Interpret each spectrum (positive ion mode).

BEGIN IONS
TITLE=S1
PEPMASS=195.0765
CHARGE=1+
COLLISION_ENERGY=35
120.0447 45 C7H6NO+ (loss of C2H5NO2)
149.0710 999 C8H9N2O+ (loss of CH2O2)
195.0766 962 C9H11N2O3+ (precursor)
END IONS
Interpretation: Ion C9H11N2O3+, likely [M+H]+ of C9H10N2O3; structure open. Elutes at 10.6 min.

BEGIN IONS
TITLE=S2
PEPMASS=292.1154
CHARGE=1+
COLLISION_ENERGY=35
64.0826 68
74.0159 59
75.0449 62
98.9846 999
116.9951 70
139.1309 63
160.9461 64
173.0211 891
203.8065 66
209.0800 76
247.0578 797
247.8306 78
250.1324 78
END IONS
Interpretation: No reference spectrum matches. Tentative formulas, best first: C8H23NO8P+ (score 0.68, explains 57%); C13H19NNaO5+ (score 0.19, explains 61%). If C8H23NO8P+: fragment formulas: 247.0578 C6H16O8P+, 173.0211 C3H10O6P+, 98.9846 H4O4P+, 75.0449 C3H7O2+. Mass differences fit C2H7N to 247.0578. Elutes at 10.7 min.

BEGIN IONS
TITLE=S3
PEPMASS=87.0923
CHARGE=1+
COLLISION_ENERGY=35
53.0394 45
70.0659 999 C4H8N+ (loss of NH3)
87.0923 451 C4H11N2+ (precursor)
END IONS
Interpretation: Ion C4H11N2+, likely [M+H]+ of C4H10N2; structure open. Elutes at 10.7 min.
Chance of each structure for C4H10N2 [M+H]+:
2-methylprop-1-ene-1,1-diamine, CC(C)=C(N)N: 0.11
1-imino-2-methylpropan-2-amine, CC(C)(N)C=N: 0.04
but-3-ene-1,1-diamine, C=CCC(N)N: 0.04
2-(methylideneamino)propan-2-amine, C=NC(C)(C)N: 0.04
pyrrolidin-3-amine, NC1CCNC1: 0.03
something else: 0.74

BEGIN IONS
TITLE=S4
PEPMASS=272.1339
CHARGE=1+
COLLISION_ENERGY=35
57.0343 225 C3H5O+
61.0292 397 C2H5O2+
73.0291 144 C3H5O2+
75.0447 303 C3H7O2+
85.0290 639 C4H5O2+
91.0396 828 C3H7O3+
93.0552 999 C3H9O3+
97.0289 256 C5H5O2+
127.0392 309 C6H7O3+
145.0497 435 C6H9O4+
163.0601 697 C6H11O5+
215.7923 461
255.1082 170 C9H19O8+ (loss of NH3)
256.0557 42
259.2626 52
END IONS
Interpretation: Tentatively 2-(alpha-galactosyl)glycerol, OCC(CO)OC1OC(CO)C(O)C(O)C1O or a related isomer (C9H18O8, [M+NH4]+). Elutes at 10.7 min.
Chance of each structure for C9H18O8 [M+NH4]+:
2-(alpha-galactosyl)glycerol, OCC(CO)OC1OC(CO)C(O)C(O)C1O: 0.62
OCC(O)COC1OC(CO)C(O)C(O)C1O: 0.19
something else: 0.19

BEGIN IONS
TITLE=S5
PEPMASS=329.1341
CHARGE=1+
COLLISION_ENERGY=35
97.0289 36 C5H5O2+
136.0394 8 C7H6NO2+
138.0551 23 C7H8NO2+
164.0708 8 C9H10NO2+
175.0867 8 C10H11N2O+
178.0862 7 C10H12NO2+
182.0451 10 C8H8NO4+
182.0812 12 C9H12NO3+
193.0973 13 C10H13N2O2+
195.1129 9 C10H15N2O2+
197.0923 70 C9H13N2O3+
219.0766 17 C11H11N2O3+
221.1992 8
221.2116 8
223.1085 8 C11H15N2O3+
224.1153 11 C11H16N2O3+•
225.1237 27 C11H17N2O3+
226.1310 10 C11H18N2O3+•
233.0920 19 C12H13N2O3+ (loss of C2H8O4)
235.1080 12 C12H15N2O3+ (loss of C2H6O4)
237.0871 27 C11H13N2O4+ (loss of C3H8O3)
239.1028 37 C11H15N2O4+ (loss of C3H6O3)
241.0817 29 C10H13N2O5+ (loss of C4H8O2)
251.1025 10 C12H15N2O4+ (loss of C2H6O3)
252.1105 13 C12H16N2O4+•
261.0868 14 C13H13N2O4+ (loss of CH8O3)
268.1053 54 C12H16N2O5+•
269.1135 30 C12H17N2O5+ (loss of C2H4O2)
270.1212 22 C12H18N2O5+•
275.1030 9 C14H15N2O4+ (loss of 3 H2O)
283.0925 72 C12H15N2O6+ (loss of C2H6O)
283.1289 81 C13H19N2O5+ (loss of CH2O2)
296.0999 52
297.1075 10
314.1108 60 C13H18N2O7+•
329.1342 999 C14H21N2O7+ (precursor)
END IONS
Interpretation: Tentatively CC=C(NC1=C(OC)C(=NCC(=O)O)CC(O)(CO)C1)C(=O)O (C14H20N2O7, [M+H]+). Likely class: Carboxylic acids and derivatives. Elutes at 10.7 min.
Chance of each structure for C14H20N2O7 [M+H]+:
CC=C(NC1=C(OC)C(=NCC(=O)O)CC(O)(CO)C1)C(=O)O: 0.57
COC1=C(NCC(=O)O)CC(=CO)C=C1NC(C(=O)O)C(C)O: 0.09
something else: 0.34

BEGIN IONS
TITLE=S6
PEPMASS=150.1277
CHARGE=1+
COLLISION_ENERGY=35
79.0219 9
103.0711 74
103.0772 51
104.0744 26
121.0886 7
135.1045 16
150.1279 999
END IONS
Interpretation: Best ion formula, uncertain: C10H16N+. Elutes at 10.7 min.

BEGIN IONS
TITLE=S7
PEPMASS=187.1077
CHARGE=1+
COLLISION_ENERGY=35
58.0659 76 C3H8N+
59.0738 34
88.0221 7
124.1123 5
170.1175 7
187.1078 999 C8H15N2O3+ (precursor)
END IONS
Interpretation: Ion C8H15N2O3+, likely [M]+ of C8H15N2O3; structure open. Elutes at 10.8 min.
Chance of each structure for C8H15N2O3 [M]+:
C[N+](C)(C)N1C(=O)CCC1C(=O)O (in silico): 0.16
something else: 0.84

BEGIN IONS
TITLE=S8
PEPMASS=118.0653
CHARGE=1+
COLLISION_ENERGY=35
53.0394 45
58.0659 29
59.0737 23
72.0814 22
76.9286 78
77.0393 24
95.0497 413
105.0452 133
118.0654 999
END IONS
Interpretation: Best ion formula, uncertain: C8H8N+. Elutes at 10.8 min.

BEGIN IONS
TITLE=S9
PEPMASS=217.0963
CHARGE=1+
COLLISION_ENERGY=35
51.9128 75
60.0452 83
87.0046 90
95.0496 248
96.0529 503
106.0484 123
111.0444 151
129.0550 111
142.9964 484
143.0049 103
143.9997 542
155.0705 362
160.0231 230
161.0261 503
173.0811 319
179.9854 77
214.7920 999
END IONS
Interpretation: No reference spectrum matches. No confident formula. Small ions: 155.0705 C8H11O3+, 111.0444 C6H7O2+, 95.0496 C6H7O+. The spectrum may be mixed. Elutes at 10.9 min.

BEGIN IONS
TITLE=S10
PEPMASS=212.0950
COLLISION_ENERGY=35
58.0660 8 C3H8N+
59.0499 13 C3H7O+
72.0815 56 C4H10N+
90.0919 98 C4H12NO+
123.0113 85 C3H7O3S+ (loss of C4H11NO)
168.0690 37 C5H14NO3S+ (loss of C2H4O)
212.0952 999 C7H18NO4S+ (precursor)
END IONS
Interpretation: The ion is C7H18NO4S+. Elutes at 10.9 min.
Chance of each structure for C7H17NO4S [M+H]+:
C[N+](C)(CCO)CCCS(=O)(=O)[O-]: 0.30
something else: 0.70

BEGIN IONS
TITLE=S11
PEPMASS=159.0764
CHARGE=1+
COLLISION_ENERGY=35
76.9287 19
97.0766 51 C5H9N2+ (loss of CH2O3)
123.0556 9 C6H7N2O+ (loss of 2 H2O)
141.0660 154 C6H9N2O2+ (loss of H2O)
159.0766 999 C6H11N2O3+ (precursor)
END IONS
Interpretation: Ion C6H11N2O3+, likely [M+H]+ of C6H10N2O3; structure open. Elutes at 11.0 min.
Chance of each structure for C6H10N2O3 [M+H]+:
3-hydroxy-5-imino-1-methylpyrrolidine-2-carboxylic acid, CN1C(=N)CC(O)C1C(=O)O: 0.13
5-hydroxyectoine, CC1=NC(C(=O)O)C(O)CN1: 0.10
something else: 0.77

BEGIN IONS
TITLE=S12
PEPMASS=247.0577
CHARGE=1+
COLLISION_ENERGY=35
98.9847 999 H4O4P+
173.0211 466 C3H10O6P+ (loss of C3H6O2)
247.0578 118 C6H16O8P+ (precursor)
END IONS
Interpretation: Likely glycero-3-phospho-(1'-glycerol), O=P(O)(OCC(O)CO)OCC(O)CO (C6H15O8P, [M+H]+). Elutes at 11.0 min.
Chance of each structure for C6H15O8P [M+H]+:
glycero-3-phospho-(1'-glycerol), O=P(O)(OCC(O)CO)OCC(O)CO: 0.72
O=P(O)(OCC(O)CO)OC(CO)CO: 0.04
something else: 0.24

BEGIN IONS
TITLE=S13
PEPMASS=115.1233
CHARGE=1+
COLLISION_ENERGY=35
55.0550 91 C4H7+ (loss of C2H8N2)
72.0815 999 C4H10N+ (loss of C2H5N)
74.9316 69
98.0969 106 C6H12N+ (loss of NH3)
115.1232 345 C6H15N2+ (precursor)
END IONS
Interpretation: Ion C6H15N2+, likely [M+H]+ of C6H14N2; structure open. Elutes at 11.0 min.
Chance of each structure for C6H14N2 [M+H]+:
2,4,5-trimethylimidazolidine, CC1NC(C)C(C)N1: 0.05
2-methyl-1,3-diazepane, CC1NCCCCN1: 0.04
N'-ethenylbutane-1,4-diamine, C=CNCCCCN: 0.04
2-(aziridin-1-yl)-2-methylpropan-1-amine, CC(C)(CN)N1CC1: 0.03
something else: 0.84

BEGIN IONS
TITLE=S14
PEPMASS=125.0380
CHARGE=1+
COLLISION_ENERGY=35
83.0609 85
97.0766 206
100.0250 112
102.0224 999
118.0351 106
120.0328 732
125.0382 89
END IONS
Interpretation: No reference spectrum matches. No confident formula. Elutes at 11.1 min.

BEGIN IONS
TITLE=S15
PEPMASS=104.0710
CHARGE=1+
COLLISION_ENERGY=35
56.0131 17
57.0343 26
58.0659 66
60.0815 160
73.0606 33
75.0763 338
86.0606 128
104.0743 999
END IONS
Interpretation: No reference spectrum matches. No confident formula. Mass differences fit H2O to 86.0606, CO2 to 60.0815. Small ions: 86.0606 C4H8NO+. The spectrum may be mixed. Elutes at 11.1 min.

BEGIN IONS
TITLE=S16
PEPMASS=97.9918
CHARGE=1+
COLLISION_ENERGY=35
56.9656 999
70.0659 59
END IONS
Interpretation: Likely inorganic or metal-containing ion. Elutes at 11.1 min.

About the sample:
MS platform: Q Exactive
Material: marine particulate matter on filter
Method: HILIC positive mode DDA
Setting: Puget Sound seawater, 8 m depth, summer
Latitude and longitude as deposited: 48.15 N, 123.01 W
Treatment: 13C7,15N-labelled homarine
Time: 24 hours
Dose: 90 nM
Dataset: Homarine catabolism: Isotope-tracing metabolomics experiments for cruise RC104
